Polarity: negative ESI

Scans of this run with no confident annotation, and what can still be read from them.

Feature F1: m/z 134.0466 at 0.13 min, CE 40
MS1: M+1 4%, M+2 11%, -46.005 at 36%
134.046 : 100.0 precursor; 107.035 : 15.0 C4H3N4- loss of HCN; 92.024 : 2.9 C4H2N3- loss of CH2N2; 80.488 : 1.3; 67.687 : 1.2
Annotation: Ion formula C5H4N5-; adduct and structure open. A better scan would help confirm this.

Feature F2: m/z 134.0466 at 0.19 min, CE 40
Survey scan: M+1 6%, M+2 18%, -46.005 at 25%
134.047 : 100.0 precursor; 107.036 : 13.5 C4H3N4- loss of HCN; 92.024 : 3.0 C4H2N3- loss of CH2N2
Annotation: Ion formula C5H4N5-; adduct and structure open. A better scan would help confirm this.

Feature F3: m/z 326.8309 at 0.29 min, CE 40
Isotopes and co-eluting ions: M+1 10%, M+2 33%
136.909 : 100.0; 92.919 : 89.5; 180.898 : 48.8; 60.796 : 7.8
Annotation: Likely inorganic or metal-containing ion.

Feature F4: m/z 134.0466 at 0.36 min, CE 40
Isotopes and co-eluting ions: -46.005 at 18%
134.047 : 100.0 precursor; 107.035 : 15.4 C4H3N4- loss of HCN; 92.024 : 3.7 C4H2N3- loss of CH2N2; 72.519 : 1.2; 68.142 : 1.2
Annotation: Ion formula C5H4N5-; adduct and structure open. A better scan would help confirm this.

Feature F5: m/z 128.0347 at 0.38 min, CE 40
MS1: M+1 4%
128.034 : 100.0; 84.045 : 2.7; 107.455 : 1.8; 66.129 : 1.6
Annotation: Ion formula C5H6NO3-; adduct and structure open. A better scan would help confirm this.

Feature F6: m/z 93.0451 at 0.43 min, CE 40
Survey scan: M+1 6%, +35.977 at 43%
93.045 : 100.0 precursor; 66.034 : 4.9 C4H4N- loss of HCN; 76.041 : 0.7
Annotation: Best ion formula, uncertain: C5H5N2-. May be an in-source fragment.

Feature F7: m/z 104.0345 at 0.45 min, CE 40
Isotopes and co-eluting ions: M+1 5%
74.024 : 100.0 C2H4NO2- loss of CH2O; 104.034 : 46.2 precursor; 72.008 : 45.1 C2H2NO2- loss of CH4O
Annotation: Ion C3H6NO3-, likely [M-H]- of C3H7NO3; structure open.
Possible structures for C3H7NO3 [M-H]- (probability): SERINE, NC(CO)C(=O)O 0.34; 2,3-dihydroxypropanamide, NC(=O)C(O)CO 0.13; other 0.53

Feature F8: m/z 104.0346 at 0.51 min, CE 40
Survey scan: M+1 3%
74.024 : 100.0 C2H4NO2- loss of CH2O; 72.008 : 48.0 C2H2NO2- loss of CH4O; 104.034 : 46.2 precursor
Annotation: Ion C3H6NO3-, likely [M-H]- of C3H7NO3; structure open. A better scan would help confirm this.
Possible structures for C3H7NO3 [M-H]- (probability): SERINE, NC(CO)C(=O)O 0.27; 2,3-dihydroxypropanamide, NC(=O)C(O)CO 0.11; other 0.62

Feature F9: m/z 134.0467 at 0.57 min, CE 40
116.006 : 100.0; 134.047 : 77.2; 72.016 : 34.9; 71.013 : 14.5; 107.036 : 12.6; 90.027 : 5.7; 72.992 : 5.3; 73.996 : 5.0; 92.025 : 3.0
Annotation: Ion formula C5H4N5-; adduct and structure open. Some main peaks are unassigned, so the spectrum may be mixed. The spectrum may be mixed.

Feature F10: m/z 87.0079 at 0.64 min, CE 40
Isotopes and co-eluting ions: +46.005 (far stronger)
87.008 : 100.0 precursor; 59.013 : 3.2 C2H3O2- loss of CO; 59.484 : 3.0
Annotation: Ion formula C3H3O3-; adduct and structure open. May be an in-source fragment.

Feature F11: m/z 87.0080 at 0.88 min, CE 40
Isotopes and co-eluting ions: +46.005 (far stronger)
87.008 : 100.0 precursor; 59.013 : 6.1 C2H3O2- loss of CO; 58.316 : 4.6
Annotation: Ion formula C3H3O3-; adduct and structure open. May be an in-source fragment.

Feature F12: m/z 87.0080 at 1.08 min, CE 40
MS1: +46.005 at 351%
87.008 : 100.0 precursor; 59.013 : 6.7 C2H3O2- loss of CO; 66.946 : 5.3
Annotation: Ion formula C3H3O3-; adduct and structure open. May be an in-source fragment.

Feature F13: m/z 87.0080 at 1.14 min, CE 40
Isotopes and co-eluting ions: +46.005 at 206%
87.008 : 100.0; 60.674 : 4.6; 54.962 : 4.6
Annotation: Ion formula C3H3O3-; adduct and structure open. Another ion of the same compound would help confirm this.

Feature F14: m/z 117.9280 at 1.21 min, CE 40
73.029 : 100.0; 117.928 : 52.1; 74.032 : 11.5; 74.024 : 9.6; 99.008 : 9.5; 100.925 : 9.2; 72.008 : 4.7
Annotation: No confident formula. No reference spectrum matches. The spectrum may be mixed.

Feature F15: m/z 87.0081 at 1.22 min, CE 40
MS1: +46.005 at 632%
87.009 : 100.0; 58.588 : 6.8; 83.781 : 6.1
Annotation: Best ion formula, uncertain: C3H3O3-. A better scan would help confirm this.

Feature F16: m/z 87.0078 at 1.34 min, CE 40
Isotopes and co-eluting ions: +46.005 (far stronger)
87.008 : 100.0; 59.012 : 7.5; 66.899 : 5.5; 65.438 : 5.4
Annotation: Best ion formula, uncertain: C3H3O3-. May be an in-source fragment.

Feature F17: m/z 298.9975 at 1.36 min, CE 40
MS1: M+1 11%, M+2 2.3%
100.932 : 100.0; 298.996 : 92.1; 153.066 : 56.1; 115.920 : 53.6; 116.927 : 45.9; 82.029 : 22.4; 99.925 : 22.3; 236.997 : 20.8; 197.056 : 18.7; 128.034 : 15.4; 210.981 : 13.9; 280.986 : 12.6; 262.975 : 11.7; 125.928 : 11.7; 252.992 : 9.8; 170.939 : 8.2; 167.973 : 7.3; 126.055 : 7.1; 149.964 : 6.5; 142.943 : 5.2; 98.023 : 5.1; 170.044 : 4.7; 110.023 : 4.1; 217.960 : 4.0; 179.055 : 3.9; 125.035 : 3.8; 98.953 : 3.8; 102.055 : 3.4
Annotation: Mass differences fit H2O to 280.986, 2 H2O to 262.975. No confident formula. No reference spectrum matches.

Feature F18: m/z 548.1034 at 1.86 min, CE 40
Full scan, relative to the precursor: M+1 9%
111.019 : 100.0 C4H3N2O2-; 548.101 : 29.3 precursor; 78.958 : 17.8 O3P-; 185.092 : 11.7; 436.072 : 9.9; 96.970 : 6.0 H2O4P-; 88.039 : 4.6 C3H6NO2-; 210.999 : 4.5; 192.990 : 4.3; 322.046 : 4.2; 110.034 : 2.9; 114.054 : 2.3; 179.081 : 2.2; 305.018 : 2.2
Annotation: [M-H]- of C18H24N5O13P; a weak lead is Nc1ccn(C2OC(COP(=O)(O)OC3C(CO)OC(n4ccc(=O)[nH]c4=O)C3O)C(O)C2O)c(=O)n1 or something close to it. Likely class: Pyrimidine nucleotides.
Possible structures for C18H24N5O13P [M-H]- (probability): Nc1ccn(C2OC(COP(=O)(O)OC3C(CO)OC(n4ccc(=O)[nH]c4=O)C3O)C(O)C2O)c(=O)n1 0.34; Nc1ccn(C2OC(CO)C(OP(=O)(O)OCC3OC(n4ccc(=O)[nH]c4=O)C(O)C3O)C2O)c(=O)n1 0.34; Nc1ccn(C2OC(COP(=O)(O)OC3C(O)C(CO)OC3n3ccc(=O)[nH]c3=O)C(O)C2O)c(=O)n1 0.03; other 0.29

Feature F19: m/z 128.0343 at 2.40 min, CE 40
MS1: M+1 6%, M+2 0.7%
128.034 : 100.0 precursor; 82.029 : 2.0 C4H4NO- loss of CH2O2; 84.044 : 1.1 C4H6NO- loss of CO2
Annotation: Ion formula C5H6NO3-; adduct and structure open.
